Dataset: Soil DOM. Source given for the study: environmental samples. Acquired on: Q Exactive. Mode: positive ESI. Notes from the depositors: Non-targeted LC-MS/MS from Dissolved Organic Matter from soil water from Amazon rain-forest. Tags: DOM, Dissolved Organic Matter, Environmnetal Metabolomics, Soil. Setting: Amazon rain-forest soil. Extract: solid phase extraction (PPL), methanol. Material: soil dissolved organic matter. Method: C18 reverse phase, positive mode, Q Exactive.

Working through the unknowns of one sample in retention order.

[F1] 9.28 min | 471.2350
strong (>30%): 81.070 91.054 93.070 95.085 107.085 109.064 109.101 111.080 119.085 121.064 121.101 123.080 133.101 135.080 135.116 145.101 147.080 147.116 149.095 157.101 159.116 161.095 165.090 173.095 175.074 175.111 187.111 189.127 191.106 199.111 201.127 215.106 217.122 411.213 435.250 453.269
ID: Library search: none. No confident formula. By mass alone: 159.116 C12H15+, 157.101 C12H13+, 149.095 C10H13O+, 147.116 C11H15+, 145.101 C11H13+, 135.116 C10H15+, 135.080 C9H11O+, 133.101 C10H13+, 123.080 C8H11O+, 121.101 C9H13+, 121.064 C8H9O+, 119.085 C9H11+, 109.101 C8H13+, 109.064 C7H9O+, 107.085 C8H11+, 95.085 C7H11+, 93.070 C7H9+, 91.054 C7H7+, 81.070 C6H9+.

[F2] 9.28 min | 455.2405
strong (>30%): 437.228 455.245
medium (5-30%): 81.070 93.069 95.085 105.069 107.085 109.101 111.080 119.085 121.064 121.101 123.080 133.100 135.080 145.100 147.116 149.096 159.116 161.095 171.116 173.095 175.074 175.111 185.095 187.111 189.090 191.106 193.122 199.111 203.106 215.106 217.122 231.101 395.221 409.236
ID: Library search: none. No confident formula. By mass alone: 171.116 C13H15+, 159.116 C12H15+, 149.096 C10H13O+, 147.116 C11H15+, 145.100 C11H13+, 135.080 C9H11O+, 133.100 C10H13+, 121.101 C9H13+, 121.064 C8H9O+, 119.085 C9H11+, 111.080 C7H11O+, 109.101 C8H13+, 107.085 C8H11+, 105.069 C8H9+, 95.085 C7H11+, 93.069 C7H9+, 81.070 C6H9+.

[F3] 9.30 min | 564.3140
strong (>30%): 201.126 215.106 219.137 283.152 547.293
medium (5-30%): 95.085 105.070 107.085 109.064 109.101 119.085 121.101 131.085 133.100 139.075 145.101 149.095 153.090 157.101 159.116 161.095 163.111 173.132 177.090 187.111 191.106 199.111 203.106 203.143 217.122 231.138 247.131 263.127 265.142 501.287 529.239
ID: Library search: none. No confident formula. By mass alone: 173.132 C13H17+, 163.111 C11H15O+, 159.116 C12H15+, 157.101 C12H13+, 149.095 C10H13O+, 145.101 C11H13+, 133.100 C10H13+, 131.085 C10H11+, 121.101 C9H13+, 119.085 C9H11+, 109.101 C8H13+, 109.064 C7H9O+, 107.085 C8H11+, 105.070 C8H9+, 95.085 C7H11+.

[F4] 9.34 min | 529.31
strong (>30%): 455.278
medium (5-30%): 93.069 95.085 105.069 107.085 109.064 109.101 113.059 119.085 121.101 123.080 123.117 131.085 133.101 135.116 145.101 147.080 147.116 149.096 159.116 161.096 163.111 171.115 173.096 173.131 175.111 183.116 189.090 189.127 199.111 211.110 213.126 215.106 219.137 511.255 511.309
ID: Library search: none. No confident formula. By mass alone: 173.131 C13H17+, 163.111 C11H15O+, 159.116 C12H15+, 149.096 C10H13O+, 147.116 C11H15+, 145.101 C11H13+, 135.116 C10H15+, 133.101 C10H13+, 131.085 C10H11+, 123.117 C9H15+, 123.080 C8H11O+, 121.101 C9H13+, 119.085 C9H11+, 113.059 C6H9O2+, 109.101 C8H13+, 107.085 C8H11+, 105.069 C8H9+, 95.085 C7H11+, 93.069 C7H9+.

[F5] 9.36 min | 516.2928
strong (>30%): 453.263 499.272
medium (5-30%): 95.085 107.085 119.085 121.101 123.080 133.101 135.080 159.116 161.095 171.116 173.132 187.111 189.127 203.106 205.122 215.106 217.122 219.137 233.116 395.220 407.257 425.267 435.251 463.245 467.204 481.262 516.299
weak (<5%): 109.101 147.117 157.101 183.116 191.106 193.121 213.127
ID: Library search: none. No confident formula. By mass alone: 173.132 C13H17+, 171.116 C13H15+, 159.116 C12H15+, 135.080 C9H11O+, 133.101 C10H13+, 123.080 C8H11O+, 121.101 C9H13+, 119.085 C9H11+, 107.085 C8H11+, 95.085 C7H11+.

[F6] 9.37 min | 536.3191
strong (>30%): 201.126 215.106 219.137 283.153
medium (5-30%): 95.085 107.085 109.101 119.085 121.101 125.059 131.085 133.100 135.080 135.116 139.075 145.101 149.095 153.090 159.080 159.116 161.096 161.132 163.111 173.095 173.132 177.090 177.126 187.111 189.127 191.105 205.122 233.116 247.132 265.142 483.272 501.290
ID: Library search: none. No confident formula. By mass alone: 173.132 C13H17+, 163.111 C11H15O+, 161.132 C12H17+, 159.116 C12H15+, 145.101 C11H13+, 135.116 C10H15+, 135.080 C9H11O+, 133.100 C10H13+, 131.085 C10H11+, 125.059 C7H9O2+, 121.101 C9H13+, 119.085 C9H11+, 109.101 C8H13+, 107.085 C8H11+, 95.085 C7H11+.

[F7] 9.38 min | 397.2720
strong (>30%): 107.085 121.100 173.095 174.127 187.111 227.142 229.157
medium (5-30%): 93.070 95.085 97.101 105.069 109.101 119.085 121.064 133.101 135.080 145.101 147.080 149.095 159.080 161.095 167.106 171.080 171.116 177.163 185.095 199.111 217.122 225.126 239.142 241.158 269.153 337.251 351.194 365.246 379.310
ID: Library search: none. No confident formula. By mass alone: 174.127 C12H16N+, 171.116 C13H15+, 145.101 C11H13+, 135.080 C9H11O+, 133.101 C10H13+, 121.100 C9H13+, 121.064 C8H9O+, 119.085 C9H11+, 109.101 C8H13+, 107.085 C8H11+, 105.069 C8H9+, 97.101 C7H13+, 95.085 C7H11+, 93.070 C7H9+.

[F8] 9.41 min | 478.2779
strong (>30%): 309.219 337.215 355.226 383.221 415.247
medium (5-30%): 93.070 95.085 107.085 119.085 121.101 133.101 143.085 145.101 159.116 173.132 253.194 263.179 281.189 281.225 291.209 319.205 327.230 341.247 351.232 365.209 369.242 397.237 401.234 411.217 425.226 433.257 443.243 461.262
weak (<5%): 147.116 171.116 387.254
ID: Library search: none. No confident formula. By mass alone: 173.132 C13H17+, 159.116 C12H15+, 145.101 C11H13+, 143.085 C11H11+, 133.101 C10H13+, 121.101 C9H13+, 119.085 C9H11+, 107.085 C8H11+, 95.085 C7H11+, 93.070 C7H9+.
